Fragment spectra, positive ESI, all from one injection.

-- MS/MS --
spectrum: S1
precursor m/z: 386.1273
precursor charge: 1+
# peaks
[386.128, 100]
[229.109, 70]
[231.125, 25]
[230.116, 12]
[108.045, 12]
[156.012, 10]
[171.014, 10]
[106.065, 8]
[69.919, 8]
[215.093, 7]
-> Likely formula C18H19N5O3S ([M+H]+, ion C18H20N5O3S+). It comes off at 168 s.
Fragment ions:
- 106.065: C7H8N+
- 108.045: C6H6NO+
- 156.012: C6H6NO2S+
- 229.109: C12H13N4O+ (C6H7NO2S lost)
- 230.116: C12H14N4O+•
- 231.125: C12H15N4O+ (C6H5NO2S lost)
- 386.128: C18H20N5O3S+ (precursor)
Candidates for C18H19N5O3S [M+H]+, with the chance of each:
- 0.10 Nc1ccc(S(=O)(=O)Nc2nc3ccccc3nc2N2CCOCC2)cc1
- 0.90 other

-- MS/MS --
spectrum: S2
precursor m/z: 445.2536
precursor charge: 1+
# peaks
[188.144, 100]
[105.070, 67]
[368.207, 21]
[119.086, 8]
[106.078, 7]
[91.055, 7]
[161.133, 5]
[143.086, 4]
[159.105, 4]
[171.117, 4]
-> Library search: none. No formula scored well. Fragments with one fitting formula: 119.086 C9H11+, 105.070 C8H9+, 91.055 C7H7+. It comes off at 168 s.

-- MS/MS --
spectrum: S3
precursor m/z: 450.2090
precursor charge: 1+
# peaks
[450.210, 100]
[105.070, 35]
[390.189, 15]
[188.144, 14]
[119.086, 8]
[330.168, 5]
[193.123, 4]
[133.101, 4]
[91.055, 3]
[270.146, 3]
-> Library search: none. Formula candidates: C21H33NNaO8+ 0.20. Fragments with one fitting formula: 133.101 C10H13+, 119.086 C9H11+, 105.070 C8H9+, 91.055 C7H7+. It comes off at 169 s.

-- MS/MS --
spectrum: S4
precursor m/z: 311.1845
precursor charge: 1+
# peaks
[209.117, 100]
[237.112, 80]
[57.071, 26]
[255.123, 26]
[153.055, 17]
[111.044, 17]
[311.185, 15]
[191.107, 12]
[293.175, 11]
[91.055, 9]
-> Likely formula C17H26O5 ([M+H]+, ion C17H27O5+). It comes off at 169 s.
Fragment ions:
- 57.071: C4H9+
- 91.055: C7H7+
- 111.044: C6H7O2+
- 153.055: C8H9O3+ (C9H18O2 lost)
- 191.107: C12H15O2+ (C5H12O3 lost)
- 209.117: C12H17O3+ (C5H10O2 lost)
- 237.112: C13H17O4+ (C4H10O lost)
- 293.175: C17H25O4+ (H2O lost)
- 311.185: C17H27O5+ (precursor)

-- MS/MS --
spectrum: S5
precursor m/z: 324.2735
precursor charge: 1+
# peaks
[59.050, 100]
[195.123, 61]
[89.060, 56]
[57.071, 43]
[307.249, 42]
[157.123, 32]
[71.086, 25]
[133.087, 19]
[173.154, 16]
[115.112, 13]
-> Likely formula C16H34O5 ([M+NH4]+, ion C16H38NO5+). This scan alone may not settle the call. It comes off at 170 s.
Fragment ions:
- 57.071: C4H9+
- 59.050: C3H7O+
- 71.086: C5H11+
- 89.060: C4H9O2+
- 115.112: C7H15O+
- 133.087: C6H13O3+ (C10H25NO2 lost)
- 157.123: C9H17O2+ (C7H21NO3 lost)
- 173.154: C10H21O2+ (C6H17NO3 lost)
- 195.123: C8H19O5+ (C8H19N lost)
- 307.249: C16H35O5+ (NH3 lost)
Candidates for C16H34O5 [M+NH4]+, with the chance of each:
- 0.31 CCCCCCCCOCCOCCOCCOCCO
- 0.69 other

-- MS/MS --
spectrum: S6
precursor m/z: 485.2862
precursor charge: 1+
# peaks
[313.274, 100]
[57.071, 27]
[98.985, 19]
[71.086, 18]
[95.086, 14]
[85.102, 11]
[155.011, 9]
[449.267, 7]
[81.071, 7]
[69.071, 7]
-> Composition C22H46O9P+; not identified further. It comes off at 171 s.

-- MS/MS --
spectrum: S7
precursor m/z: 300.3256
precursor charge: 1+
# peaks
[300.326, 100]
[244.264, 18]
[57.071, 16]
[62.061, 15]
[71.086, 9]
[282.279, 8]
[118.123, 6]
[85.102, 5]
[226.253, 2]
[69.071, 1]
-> Likely formula C19H41NO ([M+H]+, ion C19H42NO+). It comes off at 171 s.
Fragment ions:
- 57.071: C4H9+
- 62.061: C2H8NO+
- 69.071: C5H9+
- 71.086: C5H11+
- 85.102: C6H13+
- 118.123: C6H16NO+ (C13H26 lost)
- 244.264: C15H34NO+ (C4H8 lost)
- 300.326: C19H42NO+ (precursor)

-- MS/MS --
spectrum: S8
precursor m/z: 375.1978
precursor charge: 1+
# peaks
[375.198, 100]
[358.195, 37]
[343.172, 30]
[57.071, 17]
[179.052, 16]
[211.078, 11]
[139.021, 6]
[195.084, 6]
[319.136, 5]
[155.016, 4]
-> Likely iron adduct ion: FeC18H38NOCl+. It comes off at 172 s.

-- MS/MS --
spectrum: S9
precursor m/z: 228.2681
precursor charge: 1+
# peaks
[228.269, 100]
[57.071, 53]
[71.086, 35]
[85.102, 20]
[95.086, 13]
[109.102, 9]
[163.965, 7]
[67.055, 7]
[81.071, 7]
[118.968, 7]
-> Likely formula C15H30 ([M+NH4]+, ion C15H34N+). It comes off at 172 s.
Fragment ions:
- 57.071: C4H9+ (C11H25N lost)
- 71.086: C5H11+ (C10H23N lost)
- 85.102: C6H13+ (C9H21N lost)
- 228.269: C15H34N+ (precursor)

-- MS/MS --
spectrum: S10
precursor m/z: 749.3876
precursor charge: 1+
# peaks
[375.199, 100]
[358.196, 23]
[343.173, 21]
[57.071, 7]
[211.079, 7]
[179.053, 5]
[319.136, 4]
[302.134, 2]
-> The ion at 375.199 would be the monomer if this is a proton-bound dimer. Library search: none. Formula candidates: C35H61N2O13S+ 0.26. Fragments with one fitting formula: 57.071 C4H9+. It comes off at 172 s.

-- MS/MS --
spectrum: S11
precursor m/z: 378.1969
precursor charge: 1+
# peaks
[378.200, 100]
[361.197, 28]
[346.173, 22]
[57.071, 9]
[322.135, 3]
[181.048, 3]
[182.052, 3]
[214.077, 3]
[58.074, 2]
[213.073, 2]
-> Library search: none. No formula scored well. Mass differences fit CH4O to 346.173. Fragments with one fitting formula: 57.071 C4H9+. It comes off at 174 s.

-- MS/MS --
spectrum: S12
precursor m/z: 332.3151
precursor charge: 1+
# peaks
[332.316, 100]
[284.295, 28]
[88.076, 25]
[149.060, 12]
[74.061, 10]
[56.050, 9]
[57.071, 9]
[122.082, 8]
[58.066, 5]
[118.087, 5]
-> Best ion formula, uncertain: C19H42NO3+. It comes off at 174 s.
Fragment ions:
- 56.050: C3H6N+
- 57.071: C4H9+
- 58.066: C3H8N+
- 74.061: C3H8NO+
- 88.076: C4H10NO+
- 118.087: C5H12NO2+
- 122.082: C4H12NO3+
- 332.316: C19H42NO3+ (precursor)
Candidates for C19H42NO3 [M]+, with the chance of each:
- 0.14 CCCCCCCCCCCCCCC[N+](O)(CCO)CCO (in silico)
- 0.86 other

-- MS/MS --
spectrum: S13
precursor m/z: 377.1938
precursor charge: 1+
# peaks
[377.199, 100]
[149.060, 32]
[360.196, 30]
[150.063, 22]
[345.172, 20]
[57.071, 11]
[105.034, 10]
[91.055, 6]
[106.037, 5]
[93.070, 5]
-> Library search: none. No formula scored well. Fragments with one fitting formula: 93.070 C7H9+, 91.055 C7H7+. Often a marker: 91.055 (benzyl or tropylium); isomers are possible. It comes off at 176 s.

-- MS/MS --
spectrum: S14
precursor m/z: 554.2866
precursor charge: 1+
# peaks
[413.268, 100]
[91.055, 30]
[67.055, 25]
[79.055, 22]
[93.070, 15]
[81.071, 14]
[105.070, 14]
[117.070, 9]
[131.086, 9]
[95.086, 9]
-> Best ion formula, uncertain: C28H45NO8P+. Another ion of the same compound would help confirm this. It comes off at 176 s.
Fragment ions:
- 67.055: C5H7+
- 79.055: C6H7+
- 81.071: C6H9+
- 91.055: C7H7+
- 93.070: C7H9+
- 95.086: C7H11+
- 105.070: C8H9+
- 117.070: C9H9+
- 131.086: C10H11+

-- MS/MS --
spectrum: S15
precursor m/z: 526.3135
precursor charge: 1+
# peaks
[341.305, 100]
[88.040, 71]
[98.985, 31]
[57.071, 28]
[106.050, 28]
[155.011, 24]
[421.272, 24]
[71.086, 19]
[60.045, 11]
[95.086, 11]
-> Composition C24H49NO9P+; not identified further. Likely class: Glycerophospholipids. It comes off at 177 s.
Fragment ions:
- 57.071: C4H9+
- 60.045: C2H6NO+
- 71.086: C5H11+
- 88.040: C3H6NO2+
- 95.086: C7H11+
- 98.985: H4O4P+
- 106.050: C3H8NO3+
- 155.011: C3H8O5P+

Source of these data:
Sample origin: Mus musculus
Mass spectrometer: Q Exactive Plus
Sample: material: lung tissue; treatment: influenza A virus infection; method: C8 reverse phase, positive polarity, ddMS2, Q Exactive Plus; latitude and longitude as deposited: 35.19 N, 97.44 W; health: influenza; extract: methanol-water then dichloromethane-methanol
Title: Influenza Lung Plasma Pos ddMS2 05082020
